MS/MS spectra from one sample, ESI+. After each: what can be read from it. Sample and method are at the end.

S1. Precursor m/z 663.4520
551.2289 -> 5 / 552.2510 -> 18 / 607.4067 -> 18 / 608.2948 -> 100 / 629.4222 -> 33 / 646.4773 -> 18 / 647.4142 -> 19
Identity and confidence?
The ion is C42H64O4P+. This scan alone may not settle the call. Some main peaks are unassigned, so the spectrum may be mixed. RT 1395 s.

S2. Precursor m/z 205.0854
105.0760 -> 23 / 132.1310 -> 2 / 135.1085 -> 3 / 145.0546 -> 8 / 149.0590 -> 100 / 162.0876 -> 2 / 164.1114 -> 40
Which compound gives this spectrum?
Tentative composition C12H13O3+. Estimated probability 0.59. RT 1393 s.
Peak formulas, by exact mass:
  149.0590 C9H9O2+ (loss of C3H4O)

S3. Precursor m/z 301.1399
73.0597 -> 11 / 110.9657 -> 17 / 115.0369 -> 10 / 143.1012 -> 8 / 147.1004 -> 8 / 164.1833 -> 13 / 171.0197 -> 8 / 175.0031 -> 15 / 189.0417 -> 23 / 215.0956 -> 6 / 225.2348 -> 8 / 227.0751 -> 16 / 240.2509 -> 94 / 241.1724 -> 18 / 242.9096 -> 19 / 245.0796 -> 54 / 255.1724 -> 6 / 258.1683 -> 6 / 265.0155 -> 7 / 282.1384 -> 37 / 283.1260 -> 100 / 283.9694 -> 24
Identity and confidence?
The ion is C16H22NaO4+. This ion alone may not settle the call. RT 1415 s.

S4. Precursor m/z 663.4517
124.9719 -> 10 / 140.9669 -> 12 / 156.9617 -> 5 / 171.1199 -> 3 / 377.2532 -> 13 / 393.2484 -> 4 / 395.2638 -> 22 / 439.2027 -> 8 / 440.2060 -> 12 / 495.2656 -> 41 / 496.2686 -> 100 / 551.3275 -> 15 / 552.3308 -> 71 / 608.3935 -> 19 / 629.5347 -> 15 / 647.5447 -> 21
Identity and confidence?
Tentative composition C42H64O4P+. Some main peaks are unassigned, so the spectrum may be mixed. RT 1411 s.

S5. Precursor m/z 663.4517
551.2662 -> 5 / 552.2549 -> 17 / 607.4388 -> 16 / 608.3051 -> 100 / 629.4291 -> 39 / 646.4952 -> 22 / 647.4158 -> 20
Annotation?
Tentative composition C42H64O4P+. This scan alone may not settle the call. Some main peaks are unassigned, so the spectrum may be mixed. RT 1425 s.

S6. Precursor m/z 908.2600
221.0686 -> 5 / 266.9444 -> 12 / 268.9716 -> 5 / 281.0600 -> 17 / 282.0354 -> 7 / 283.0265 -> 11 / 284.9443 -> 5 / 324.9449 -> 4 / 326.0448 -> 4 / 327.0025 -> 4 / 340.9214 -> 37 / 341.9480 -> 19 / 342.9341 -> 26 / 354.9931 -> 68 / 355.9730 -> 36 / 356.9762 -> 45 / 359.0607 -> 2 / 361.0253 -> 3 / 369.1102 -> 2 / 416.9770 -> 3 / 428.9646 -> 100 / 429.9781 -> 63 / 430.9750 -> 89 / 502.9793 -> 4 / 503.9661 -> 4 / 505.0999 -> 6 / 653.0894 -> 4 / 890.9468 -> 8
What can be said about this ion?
Reads as siloxane background ion. This scan alone may not settle the call. Estimated probability 0.93. RT 1435 s.

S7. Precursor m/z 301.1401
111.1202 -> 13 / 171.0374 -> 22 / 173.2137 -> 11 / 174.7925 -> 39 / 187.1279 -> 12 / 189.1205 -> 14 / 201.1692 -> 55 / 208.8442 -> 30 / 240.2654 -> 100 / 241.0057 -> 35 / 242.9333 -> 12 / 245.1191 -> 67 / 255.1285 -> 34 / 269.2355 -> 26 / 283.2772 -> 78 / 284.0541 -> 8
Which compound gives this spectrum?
The ion is C16H22NaO4+. This ion alone may not settle the call. RT 1438 s.

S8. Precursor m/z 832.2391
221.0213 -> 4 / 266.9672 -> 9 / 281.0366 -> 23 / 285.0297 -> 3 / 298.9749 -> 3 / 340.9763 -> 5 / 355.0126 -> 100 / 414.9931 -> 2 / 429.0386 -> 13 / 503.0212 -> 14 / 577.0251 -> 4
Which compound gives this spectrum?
Reads as siloxane background ion. This scan alone may not settle the call. Estimated probability 0.93. RT 1398 s.

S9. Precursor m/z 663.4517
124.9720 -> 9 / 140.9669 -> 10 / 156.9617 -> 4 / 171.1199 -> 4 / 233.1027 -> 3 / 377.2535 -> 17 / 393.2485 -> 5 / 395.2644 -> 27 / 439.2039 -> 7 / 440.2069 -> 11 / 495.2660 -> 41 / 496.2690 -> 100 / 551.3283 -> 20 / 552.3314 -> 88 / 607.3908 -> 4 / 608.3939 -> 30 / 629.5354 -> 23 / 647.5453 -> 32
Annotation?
Tentative composition C42H64O4P+. RT 1424 s.

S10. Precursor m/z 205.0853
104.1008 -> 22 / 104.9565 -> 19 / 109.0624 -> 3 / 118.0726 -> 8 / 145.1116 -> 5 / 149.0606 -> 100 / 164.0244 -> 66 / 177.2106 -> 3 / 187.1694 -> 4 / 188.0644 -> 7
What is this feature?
Tentative composition C12H13O3+. This scan alone may not settle the call. Some main peaks are unassigned, so the spectrum may be mixed. RT 1409 s.

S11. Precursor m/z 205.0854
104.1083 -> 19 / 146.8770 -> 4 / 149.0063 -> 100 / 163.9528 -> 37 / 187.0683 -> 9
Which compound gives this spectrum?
Tentative composition C12H13O3+. This scan alone may not settle the call. Some main peaks are unassigned, so the spectrum may be mixed. RT 1419 s.

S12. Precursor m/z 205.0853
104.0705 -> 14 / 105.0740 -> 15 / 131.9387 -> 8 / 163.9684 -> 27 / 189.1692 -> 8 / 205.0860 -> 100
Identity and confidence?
Tentative composition C12H13O3+. This scan alone may not settle the call. RT 1407 s.

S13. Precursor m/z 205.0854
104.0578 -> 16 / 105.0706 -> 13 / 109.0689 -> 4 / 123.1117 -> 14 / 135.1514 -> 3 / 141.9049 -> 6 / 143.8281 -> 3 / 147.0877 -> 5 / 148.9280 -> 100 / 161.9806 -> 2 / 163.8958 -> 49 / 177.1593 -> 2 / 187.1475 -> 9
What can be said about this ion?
Tentative composition C12H13O3+. This scan alone may not settle the call. Some main peaks are unassigned, so the spectrum may be mixed. RT 1428 s.

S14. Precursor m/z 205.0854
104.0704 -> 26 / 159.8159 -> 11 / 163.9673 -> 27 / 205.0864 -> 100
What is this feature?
The ion is C12H13O3+. This scan alone may not settle the call. RT 1418 s.

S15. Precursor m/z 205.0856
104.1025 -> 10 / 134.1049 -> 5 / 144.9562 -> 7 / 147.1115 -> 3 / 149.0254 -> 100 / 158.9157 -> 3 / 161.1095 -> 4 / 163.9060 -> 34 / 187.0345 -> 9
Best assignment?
Tentative composition C12H13O3+. Some main peaks are unassigned, so the spectrum may be mixed. RT 1440 s.

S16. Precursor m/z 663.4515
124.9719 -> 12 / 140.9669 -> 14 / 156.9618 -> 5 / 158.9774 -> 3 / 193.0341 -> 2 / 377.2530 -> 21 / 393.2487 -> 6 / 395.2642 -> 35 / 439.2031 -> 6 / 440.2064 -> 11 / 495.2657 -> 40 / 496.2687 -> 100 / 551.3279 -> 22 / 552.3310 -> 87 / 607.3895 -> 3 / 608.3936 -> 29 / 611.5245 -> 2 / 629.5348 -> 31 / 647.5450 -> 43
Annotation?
Tentative composition C42H64O4P+. Some main peaks are unassigned, so the spectrum may be mixed. RT 1448 s.

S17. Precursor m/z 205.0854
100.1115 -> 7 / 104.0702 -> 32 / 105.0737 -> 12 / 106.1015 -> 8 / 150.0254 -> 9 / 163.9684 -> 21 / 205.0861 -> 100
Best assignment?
By mass alone: 100.1115 C6H14N+. RT 1392 s.

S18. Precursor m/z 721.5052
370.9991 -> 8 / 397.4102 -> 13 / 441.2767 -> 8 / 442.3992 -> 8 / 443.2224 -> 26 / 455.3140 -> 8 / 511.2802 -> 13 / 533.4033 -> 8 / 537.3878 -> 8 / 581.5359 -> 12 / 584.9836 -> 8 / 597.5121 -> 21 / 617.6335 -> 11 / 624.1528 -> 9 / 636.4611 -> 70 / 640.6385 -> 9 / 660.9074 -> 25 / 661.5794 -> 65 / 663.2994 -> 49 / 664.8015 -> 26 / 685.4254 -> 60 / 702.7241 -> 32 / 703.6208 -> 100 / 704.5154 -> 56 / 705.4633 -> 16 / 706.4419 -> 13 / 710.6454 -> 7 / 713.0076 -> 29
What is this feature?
Tentative composition C38H74O10P+. This scan alone may not settle the call. RT 1415 s.

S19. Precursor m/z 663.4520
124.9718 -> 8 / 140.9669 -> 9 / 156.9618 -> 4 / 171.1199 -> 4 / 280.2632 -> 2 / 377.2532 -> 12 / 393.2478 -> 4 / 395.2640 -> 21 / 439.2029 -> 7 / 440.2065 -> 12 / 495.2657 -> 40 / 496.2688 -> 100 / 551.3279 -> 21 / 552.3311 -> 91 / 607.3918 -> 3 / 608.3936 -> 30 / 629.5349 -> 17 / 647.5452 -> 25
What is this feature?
[M+H]+ of C42H63O4P, probably Tris(2,4-di-tert-butylphenyl)phosphate, CC(C)(C)c1ccc(OP(=O)(Oc2ccc(C(C)(C)C)cc2C(C)(C)C)Oc2ccc(C(C)(C)C)cc2C(C)(C)C)c(C(C)(C)C)c1. RT 1394 s.

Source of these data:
MS platform: LTQ Velos ETD
Run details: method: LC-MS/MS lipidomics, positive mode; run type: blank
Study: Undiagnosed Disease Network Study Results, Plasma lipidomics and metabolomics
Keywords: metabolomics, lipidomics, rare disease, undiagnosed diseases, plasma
